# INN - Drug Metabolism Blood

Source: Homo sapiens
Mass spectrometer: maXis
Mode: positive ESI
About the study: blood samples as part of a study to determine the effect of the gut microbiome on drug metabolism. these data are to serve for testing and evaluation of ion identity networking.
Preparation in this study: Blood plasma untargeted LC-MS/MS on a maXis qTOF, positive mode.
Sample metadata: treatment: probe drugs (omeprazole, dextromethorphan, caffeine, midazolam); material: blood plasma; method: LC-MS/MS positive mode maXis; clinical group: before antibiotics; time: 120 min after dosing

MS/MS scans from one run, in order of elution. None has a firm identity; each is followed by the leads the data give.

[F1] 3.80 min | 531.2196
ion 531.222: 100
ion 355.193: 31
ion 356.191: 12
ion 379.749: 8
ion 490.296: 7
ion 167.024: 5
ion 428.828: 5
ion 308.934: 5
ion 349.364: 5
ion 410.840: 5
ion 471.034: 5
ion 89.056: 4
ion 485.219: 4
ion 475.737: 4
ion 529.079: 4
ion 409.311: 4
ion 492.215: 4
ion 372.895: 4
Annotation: Ion formula probably C26H36NaO10+. A better scan would help confirm this.

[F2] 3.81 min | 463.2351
ion 287.202: 100 [C19H27O2+]
ion 463.237: 38 [precursor]
ion 205.128: 35
ion 141.017: 13 [C6H5O4+]
ion 191.106: 12 [C12H15O2+]
ion 200.123: 12
ion 288.194: 11
ion 272.215: 11
ion 390.331: 11
ion 159.035: 10
ion 157.090: 10
ion 367.146: 10
ion 161.135: 9
ion 285.191: 9
ion 295.068: 9
ion 229.085: 8 [C14H13O3+]
ion 85.064: 8 [C5H9O+]
ion 189.101: 8
Annotation: Ion formula probably C25H35O8+. A better scan would help confirm this.

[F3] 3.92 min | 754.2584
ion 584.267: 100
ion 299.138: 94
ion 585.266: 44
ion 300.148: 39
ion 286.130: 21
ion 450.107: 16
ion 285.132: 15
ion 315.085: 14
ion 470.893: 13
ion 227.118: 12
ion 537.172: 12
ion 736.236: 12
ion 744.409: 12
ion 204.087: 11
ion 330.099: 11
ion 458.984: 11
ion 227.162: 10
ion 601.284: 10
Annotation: Candidate ion formulas, none certain: C34H44NO18+ (score 0.15, explains 81%).

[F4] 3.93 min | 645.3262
ion 469.294: 100
ion 645.327: 88 [precursor]
ion 470.292: 32
ion 133.089: 15
ion 511.312: 15
ion 451.281: 12
ion 315.191: 9 [C18H28NaO3+]
ion 643.696: 9
ion 457.790: 8
ion 578.023: 8
ion 473.232: 8
ion 273.036: 7
ion 343.047: 7 [C17H11O8+]
ion 260.160: 7
ion 550.726: 7
ion 191.130: 7 [C9H19O4+]
ion 303.220: 7 [C16H31O5+]
ion 220.278: 7
Annotation: Ion formula probably C33H50NaO11+. A better scan would help confirm this.

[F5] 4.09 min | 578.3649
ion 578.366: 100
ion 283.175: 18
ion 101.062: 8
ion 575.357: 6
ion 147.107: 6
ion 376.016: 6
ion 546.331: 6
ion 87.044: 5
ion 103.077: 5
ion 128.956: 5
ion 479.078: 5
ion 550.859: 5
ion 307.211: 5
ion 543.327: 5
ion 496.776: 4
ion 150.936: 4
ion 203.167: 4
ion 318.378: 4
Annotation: Neutral losses: H2O + NH3 to 543.327. Low-mass fragments fit 87.044 C4H7O2+.

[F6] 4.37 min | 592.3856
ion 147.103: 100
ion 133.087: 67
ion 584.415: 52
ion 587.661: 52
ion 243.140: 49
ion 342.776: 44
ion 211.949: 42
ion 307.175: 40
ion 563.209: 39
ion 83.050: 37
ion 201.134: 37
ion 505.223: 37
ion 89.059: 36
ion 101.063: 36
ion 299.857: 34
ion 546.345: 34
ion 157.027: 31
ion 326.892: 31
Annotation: Neutral losses: C2H6O to 546.345. Low-mass fragments fit 89.059 C4H9O2+. Commonly read as 89.059 (polyethylene glycol unit), though other structures fit.

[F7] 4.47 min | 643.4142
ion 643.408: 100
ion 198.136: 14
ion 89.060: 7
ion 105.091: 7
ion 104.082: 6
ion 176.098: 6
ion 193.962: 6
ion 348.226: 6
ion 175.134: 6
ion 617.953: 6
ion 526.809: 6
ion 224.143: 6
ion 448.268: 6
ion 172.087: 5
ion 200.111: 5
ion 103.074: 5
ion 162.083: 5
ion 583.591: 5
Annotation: Low-mass fragments fit 105.091 C5H13O2+, 104.082 C3H10N3O+, 89.060 C4H9O2+. Commonly read as 89.060 (polyethylene glycol unit), though other structures fit.

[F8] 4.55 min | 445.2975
ion 271.208: 100 [C19H27O+]
ion 445.300: 83 [precursor]
ion 272.217: 21
ion 253.193: 13 [C19H25+]
ion 157.100: 10 [C12H13+]
ion 254.213: 8
ion 205.196: 6 [C15H25+]
ion 284.879: 6
ion 227.185: 5
ion 262.796: 5
ion 225.173: 5
ion 337.255: 5 [C24H33O+]
ion 437.286: 5
ion 146.057: 5
ion 171.115: 4
ion 402.792: 4
ion 427.231: 4
ion 366.959: 4
Annotation: Ion formula probably C27H41O5+. A better scan would help confirm this.

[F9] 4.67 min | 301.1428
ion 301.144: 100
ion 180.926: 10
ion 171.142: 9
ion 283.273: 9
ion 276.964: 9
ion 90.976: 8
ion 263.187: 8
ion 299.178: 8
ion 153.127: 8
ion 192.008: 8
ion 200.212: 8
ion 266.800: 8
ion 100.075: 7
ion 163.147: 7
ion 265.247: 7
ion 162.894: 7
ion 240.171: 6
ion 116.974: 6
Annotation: Ion formula probably C16H22NaO4+. A better scan would help confirm this.

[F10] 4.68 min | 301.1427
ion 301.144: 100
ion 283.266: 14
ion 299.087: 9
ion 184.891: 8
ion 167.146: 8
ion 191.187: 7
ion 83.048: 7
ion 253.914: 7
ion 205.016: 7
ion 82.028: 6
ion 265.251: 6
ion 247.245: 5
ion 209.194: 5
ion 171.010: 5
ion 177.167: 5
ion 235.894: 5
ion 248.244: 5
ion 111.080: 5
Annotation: Ion formula probably C16H22NaO4+. A better scan would help confirm this.

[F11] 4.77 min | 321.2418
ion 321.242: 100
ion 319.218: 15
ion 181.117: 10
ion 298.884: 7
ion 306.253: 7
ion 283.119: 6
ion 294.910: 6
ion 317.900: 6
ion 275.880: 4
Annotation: Ion formula probably C20H33O3+. A better scan would help confirm this.

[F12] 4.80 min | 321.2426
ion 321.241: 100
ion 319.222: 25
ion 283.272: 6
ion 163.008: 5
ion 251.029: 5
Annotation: Ion formula C20H33O3+; adduct and structure open. A better scan would help confirm this.

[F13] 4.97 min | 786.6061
ion 184.075: 100
ion 786.603: 30 [precursor]
ion 299.146: 9
ion 305.251: 9 [C20H33O2+]
ion 257.060: 8
ion 145.130: 7
ion 449.820: 7
ion 782.938: 7
ion 507.364: 6
ion 383.248: 6
ion 313.867: 6
ion 650.663: 6
ion 651.686: 6
ion 755.696: 6
ion 615.464: 5
ion 771.370: 5
ion 766.107: 5
ion 651.768: 4
Annotation: Ion formula probably C44H85NO8P+.

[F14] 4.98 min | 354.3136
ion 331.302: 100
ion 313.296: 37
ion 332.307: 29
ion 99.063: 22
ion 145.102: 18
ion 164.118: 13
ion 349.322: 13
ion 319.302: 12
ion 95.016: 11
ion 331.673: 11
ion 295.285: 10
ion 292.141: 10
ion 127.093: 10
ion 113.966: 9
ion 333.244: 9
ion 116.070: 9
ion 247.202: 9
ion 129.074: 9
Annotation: Ion formula probably C23H41NNa+. This ion alone may not settle the call. Much of the strong signal is not assigned to this ion.

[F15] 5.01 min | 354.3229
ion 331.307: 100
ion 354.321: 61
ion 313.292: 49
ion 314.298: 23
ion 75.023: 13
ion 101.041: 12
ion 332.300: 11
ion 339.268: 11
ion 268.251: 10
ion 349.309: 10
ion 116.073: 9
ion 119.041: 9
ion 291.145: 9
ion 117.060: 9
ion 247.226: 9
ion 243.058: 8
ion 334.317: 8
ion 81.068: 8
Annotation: No confident match or formula.
